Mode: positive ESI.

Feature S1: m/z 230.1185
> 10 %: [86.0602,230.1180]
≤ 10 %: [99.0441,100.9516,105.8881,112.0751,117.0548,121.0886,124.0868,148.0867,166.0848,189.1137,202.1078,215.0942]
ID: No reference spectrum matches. Candidate ion formulas, none certain: C14H16NO2+ 0.90. Top candidate: [M+H]+ of C14H15NO2. Assuming C14H16NO2+: fragments: 112.0751 C6H10NO+, 99.0441 C5H7O2+, 86.0602 C4H8NO+. The spectrum may be mixed. RT = 1.9 min Collision energy 30.

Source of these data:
Sample origin: Homo sapiens
Acquired on: Thermo Q Exactive Plus Orbitrap
Run details: time: time point 16; method: HILIC, positive mode; material: jejunum lumen supernatant; factor: Time point 16
Project: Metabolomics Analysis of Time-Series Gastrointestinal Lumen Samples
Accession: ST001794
